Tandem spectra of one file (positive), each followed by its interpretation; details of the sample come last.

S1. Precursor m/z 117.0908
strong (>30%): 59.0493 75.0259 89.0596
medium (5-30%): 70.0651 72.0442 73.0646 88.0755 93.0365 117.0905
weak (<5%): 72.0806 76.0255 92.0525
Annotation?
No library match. No formula scored well. Losses from the precursor: C2H4 to 89.0596. By mass alone: 89.0596 C4H9O2+, 88.0755 C4H10NO+, 72.0442 C3H6NO+, 70.0651 C4H8N+, 59.0493 C3H7O+. Often a marker: 89.0596 (polyethylene glycol unit); isomers are possible. Observed at 9.0 min.

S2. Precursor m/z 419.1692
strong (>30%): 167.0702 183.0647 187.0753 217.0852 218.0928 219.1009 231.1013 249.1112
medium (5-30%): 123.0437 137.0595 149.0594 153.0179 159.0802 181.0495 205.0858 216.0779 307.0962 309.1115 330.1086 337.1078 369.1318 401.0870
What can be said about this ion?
Ion C22H27O8+, likely [M+H]+ of C22H26O8; structure open. Observed at 9.0 min.
Ranked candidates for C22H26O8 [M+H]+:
  syringaresinol, COc1cc(C2OCC3C(c4cc(OC)c(O)c(OC)c4)OCC23)cc(OC)c1O (0.08)
  COc1cc2c(c(OC)c1O)C1c3c(cc(OC)c(O)c3OC)OCC(C2)C1CO (0.06)
  none of these (0.86)

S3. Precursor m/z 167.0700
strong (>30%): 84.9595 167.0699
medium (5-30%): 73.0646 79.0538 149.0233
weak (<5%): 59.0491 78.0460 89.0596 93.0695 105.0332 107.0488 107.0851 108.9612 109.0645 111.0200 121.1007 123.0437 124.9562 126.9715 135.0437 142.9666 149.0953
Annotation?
Main product ions: 135.0437 C8H7O2+, 107.0488 C7H7O+, 79.0538 C6H7+, 59.0491 C3H7O+. Ion formula C9H11O3+; adduct and structure open. Possibly formed in the source. Observed at 9.0 min.

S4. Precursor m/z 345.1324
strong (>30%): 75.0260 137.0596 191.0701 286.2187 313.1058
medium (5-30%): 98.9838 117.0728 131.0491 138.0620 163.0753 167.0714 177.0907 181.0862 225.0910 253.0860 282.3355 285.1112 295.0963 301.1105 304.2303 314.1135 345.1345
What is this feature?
Fragments: 313.1058 C18H17O5+, 191.0701 C11H11O3+, 137.0596 C8H9O2+. Ion formula probably C19H21O6+. Observed at 9.0 min.

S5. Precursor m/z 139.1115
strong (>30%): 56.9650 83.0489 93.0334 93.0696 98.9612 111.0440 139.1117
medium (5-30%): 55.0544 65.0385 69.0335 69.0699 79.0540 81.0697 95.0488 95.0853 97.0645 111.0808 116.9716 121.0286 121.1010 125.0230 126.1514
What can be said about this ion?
Fragment formulas: 93.0696 C7H9+, 83.0489 C5H7O+. Ion formula C9H15O+; adduct and structure open. Observed at 9.1 min.

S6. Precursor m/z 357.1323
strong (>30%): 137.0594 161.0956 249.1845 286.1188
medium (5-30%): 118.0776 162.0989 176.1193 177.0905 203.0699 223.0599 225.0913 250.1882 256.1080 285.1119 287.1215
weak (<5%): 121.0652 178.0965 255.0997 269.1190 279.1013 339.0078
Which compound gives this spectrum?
Peaks explained: 285.1119 C17H17O4+, 223.0599 C11H11O5+, 203.0699 C12H11O3+, 177.0905 C11H13O2+, 161.0956 C11H13O+, 137.0594 C8H9O2+. Ion C20H21O6+, likely [M+H]+ of C20H20O6; structure open. Observed at 9.1 min.
Ranked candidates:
  Conidendrin, COc1cc(C2c3cc(O)c(OC)cc3CC3C(=O)OCC32)ccc1O as [M+H]+ (0.37)
  Acutissimalignan b, COc1cc(C=C2C(=O)OCC2Cc2ccc(O)c(OC)c2)ccc1O as [M+H]+ (0.06)
  Hydroxymatairesinol, COc1cc(CC2C(=O)OCC2C(O)c2ccc(O)c(OC)c2)ccc1O as [M+H-H2O]+ (0.05)
  Pluviatolide, COc1cc(CC2C(=O)OCC2Cc2ccc3c(c2)OCO3)ccc1O as [M+H]+ (0.04)
  Balanophonin, COc1cc(C2Oc3c(OC)cc(C=CC=O)cc3C2CO)ccc1O as [M+H]+ (0.03)
  none of these (0.45)

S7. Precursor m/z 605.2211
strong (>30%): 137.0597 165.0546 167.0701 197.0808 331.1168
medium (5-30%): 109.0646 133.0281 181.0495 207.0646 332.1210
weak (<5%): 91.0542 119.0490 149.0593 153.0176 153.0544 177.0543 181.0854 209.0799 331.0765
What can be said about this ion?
Main product ions: 331.1168 C18H19O6+, 197.0808 C10H13O4+, 165.0546 C9H9O3+, 137.0597 C8H9O2+. Ion C30H37O13+, likely [M+H]+ of C30H36O13; structure open. Observed at 9.1 min.

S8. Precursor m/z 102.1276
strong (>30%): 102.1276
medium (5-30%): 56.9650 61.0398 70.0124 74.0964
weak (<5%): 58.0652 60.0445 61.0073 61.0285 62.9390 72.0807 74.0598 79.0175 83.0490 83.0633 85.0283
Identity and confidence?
Main product ions: 74.0964 C4H12N+, 58.0652 C3H8N+. Ion formula C6H16N+; adduct and structure open. Observed at 9.1 min.

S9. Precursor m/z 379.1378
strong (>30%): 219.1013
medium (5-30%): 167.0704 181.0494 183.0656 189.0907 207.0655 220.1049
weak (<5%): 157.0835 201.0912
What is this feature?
Peaks explained: 219.1013 C13H15O3+, 189.0907 C12H13O2+, 181.0494 C9H9O4+. Ion formula probably C19H23O8+. Observed at 9.1 min.

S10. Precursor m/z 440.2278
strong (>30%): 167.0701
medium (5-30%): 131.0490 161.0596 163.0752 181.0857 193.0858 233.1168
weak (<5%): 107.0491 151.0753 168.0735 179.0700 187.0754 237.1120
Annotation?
Assigned ions: 193.0858 C11H13O3+, 167.0701 C9H11O3+, 163.0752 C10H11O2+, 161.0596 C10H9O2+. Tentatively 5,5'-Dimethoxysecoisolariciresinol, COc1cc(CC(CO)C(CO)Cc2cc(OC)c(O)c(OC)c2)cc(OC)c1O (C22H30O8, [M+NH4]+). Observed at 9.1 min.
Ranked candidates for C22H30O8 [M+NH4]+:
  5,5'-Dimethoxysecoisolariciresinol, COc1cc(CC(CO)C(CO)Cc2cc(OC)c(O)c(OC)c2)cc(OC)c1O (0.54)
  none of these (0.46)

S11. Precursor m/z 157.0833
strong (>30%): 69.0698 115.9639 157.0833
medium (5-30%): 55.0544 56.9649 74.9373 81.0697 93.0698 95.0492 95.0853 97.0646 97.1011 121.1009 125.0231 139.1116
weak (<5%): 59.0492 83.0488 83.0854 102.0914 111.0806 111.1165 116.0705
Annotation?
Ion formula probably C6H14NaO3+. This scan alone may not settle the call. Some main peaks are unassigned, so the spectrum may be mixed. Observed at 9.1 min.

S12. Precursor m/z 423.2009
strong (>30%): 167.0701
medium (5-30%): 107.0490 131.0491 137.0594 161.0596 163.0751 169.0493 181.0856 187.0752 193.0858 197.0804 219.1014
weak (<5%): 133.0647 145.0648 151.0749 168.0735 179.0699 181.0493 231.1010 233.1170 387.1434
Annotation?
Assigned ions: 193.0858 C11H13O3+, 167.0701 C9H11O3+. Tentatively 5,5'-Dimethoxysecoisolariciresinol, COc1cc(CC(CO)C(CO)Cc2cc(OC)c(O)c(OC)c2)cc(OC)c1O (C22H30O8, [M+H]+). Class: Dibenzylbutane lignans. Observed at 9.1 min.
Ranked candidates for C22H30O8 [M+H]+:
  5,5'-Dimethoxysecoisolariciresinol, COc1cc(CC(CO)C(CO)Cc2cc(OC)c(O)c(OC)c2)cc(OC)c1O (0.54)
  COc1cc(CC(O)C(O)CC(O)CCc2cc(OC)c(O)c(OC)c2)ccc1O (0.04)
  none of these (0.42)

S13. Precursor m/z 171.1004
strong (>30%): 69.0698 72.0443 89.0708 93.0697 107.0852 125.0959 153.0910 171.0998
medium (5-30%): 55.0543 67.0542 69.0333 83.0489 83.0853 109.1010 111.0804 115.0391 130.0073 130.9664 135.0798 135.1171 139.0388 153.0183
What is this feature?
Ion formula probably C9H15O3+. This scan alone may not settle the call. Observed at 9.1 min.

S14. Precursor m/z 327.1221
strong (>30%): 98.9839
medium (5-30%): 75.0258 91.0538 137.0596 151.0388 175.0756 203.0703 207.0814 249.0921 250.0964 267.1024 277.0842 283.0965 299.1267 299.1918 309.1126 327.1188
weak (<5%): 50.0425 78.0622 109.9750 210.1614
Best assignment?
Ion formula C19H19O5+; adduct and structure open. This scan alone may not settle the call. Observed at 9.2 min.

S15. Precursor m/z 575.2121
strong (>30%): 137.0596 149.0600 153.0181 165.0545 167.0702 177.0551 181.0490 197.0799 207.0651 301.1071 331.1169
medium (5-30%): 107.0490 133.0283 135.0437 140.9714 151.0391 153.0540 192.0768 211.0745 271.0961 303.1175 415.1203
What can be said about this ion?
Main product ions: 181.0490 C9H9O4+, 167.0702 C9H11O3+, 137.0596 C8H9O2+. Ion C29H35O12+, likely [M+H]+ of C29H34O12; structure open. Observed at 9.2 min.

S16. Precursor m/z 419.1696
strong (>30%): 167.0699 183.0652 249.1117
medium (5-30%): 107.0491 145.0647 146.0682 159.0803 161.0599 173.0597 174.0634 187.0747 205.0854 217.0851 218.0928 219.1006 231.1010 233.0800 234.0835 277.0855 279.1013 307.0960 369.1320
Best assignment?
Fragments: 249.1117 C14H17O4+, 219.1006 C13H15O3+, 217.0851 C13H13O3+, 187.0747 C12H11O2+, 183.0652 C9H11O4+, 167.0699 C9H11O3+. Ion C22H27O8+, likely [M+H]+ of C22H26O8; structure open. Observed at 9.2 min.
Ranked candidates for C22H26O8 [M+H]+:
  syringaresinol, COc1cc(C2OCC3C(c4cc(OC)c(O)c(OC)c4)OCC23)cc(OC)c1O (0.08)
  COc1cc2c(c(OC)c1O)C1c3c(cc(OC)c(O)c3OC)OCC(C2)C1CO (0.06)
  none of these (0.86)

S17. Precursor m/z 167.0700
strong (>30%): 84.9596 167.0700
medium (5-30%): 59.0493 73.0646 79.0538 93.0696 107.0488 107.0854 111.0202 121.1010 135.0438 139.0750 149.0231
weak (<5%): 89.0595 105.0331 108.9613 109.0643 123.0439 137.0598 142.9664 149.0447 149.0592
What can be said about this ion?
Peaks explained: 139.0750 C8H11O2+, 79.0538 C6H7+, 59.0493 C3H7O+. Ion C9H11O3+, likely [M+H]+ of C9H10O3; structure open. Observed at 9.2 min.

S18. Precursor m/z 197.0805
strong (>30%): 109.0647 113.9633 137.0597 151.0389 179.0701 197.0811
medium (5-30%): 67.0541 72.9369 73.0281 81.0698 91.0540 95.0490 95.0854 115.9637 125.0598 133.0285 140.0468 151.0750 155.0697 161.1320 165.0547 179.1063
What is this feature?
Fragment formulas: 179.0701 C10H11O3+, 155.0697 C8H11O3+, 151.0389 C8H7O3+, 137.0597 C8H9O2+, 109.0647 C7H9O+, 95.0854 C7H11+. Ion C10H13O4+, likely [M+H]+ of C10H12O4; structure open. Observed at 9.2 min.

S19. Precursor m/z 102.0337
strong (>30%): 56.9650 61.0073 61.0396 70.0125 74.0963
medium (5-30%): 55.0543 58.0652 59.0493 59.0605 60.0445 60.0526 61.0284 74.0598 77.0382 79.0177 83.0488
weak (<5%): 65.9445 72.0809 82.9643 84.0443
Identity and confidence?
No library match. No formula scored well. Observed at 9.2 min.

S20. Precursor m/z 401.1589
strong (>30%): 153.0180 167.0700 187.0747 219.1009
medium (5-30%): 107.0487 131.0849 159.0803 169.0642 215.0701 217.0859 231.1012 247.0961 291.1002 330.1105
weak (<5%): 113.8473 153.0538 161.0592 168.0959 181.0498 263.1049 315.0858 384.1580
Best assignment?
Assigned ions: 219.1009 C13H15O3+, 187.0747 C12H11O2+, 167.0700 C9H11O3+, 153.0180 C7H5O4+. Ion formula C22H25O7+; adduct and structure open. Observed at 9.2 min.
Ranked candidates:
  syringaresinol, COc1cc(C2OCC3C(c4cc(OC)c(O)c(OC)c4)OCC23)cc(OC)c1O as [M+H-H2O]+ (0.21)
  C=C1C(=C)C(c2cc(OC)c(O)c(OC)c2)OC1c1cc(OC)c(O)c(OC)c1 as [M+H]+ (0.05)
  none of these (0.74)

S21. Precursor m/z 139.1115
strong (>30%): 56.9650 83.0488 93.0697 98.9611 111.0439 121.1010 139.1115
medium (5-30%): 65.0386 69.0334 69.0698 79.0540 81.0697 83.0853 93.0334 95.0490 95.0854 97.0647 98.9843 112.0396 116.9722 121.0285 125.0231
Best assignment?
Peaks explained: 93.0697 C7H9+, 83.0488 C5H7O+. Ion formula C9H15O+; adduct and structure open. Observed at 9.2 min.

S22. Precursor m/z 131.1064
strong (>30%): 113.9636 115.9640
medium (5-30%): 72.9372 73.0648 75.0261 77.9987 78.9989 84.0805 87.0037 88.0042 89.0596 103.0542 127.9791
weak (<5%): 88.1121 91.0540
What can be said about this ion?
Ion formula probably C7H15O2+. This scan alone may not settle the call. Some main peaks are unassigned, so the spectrum may be mixed. Observed at 9.3 min.

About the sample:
The study covers: Bacteria, Fungi
Mass spectrometer: Q Exactive Plus
Preparation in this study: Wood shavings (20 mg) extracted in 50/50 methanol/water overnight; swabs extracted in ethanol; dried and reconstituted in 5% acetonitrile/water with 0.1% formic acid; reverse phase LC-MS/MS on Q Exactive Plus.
Sample: method: reverse phase LC-MS/MS, Q Exactive Plus; extract: 50% methanol soak; material: wood shavings extract
Study: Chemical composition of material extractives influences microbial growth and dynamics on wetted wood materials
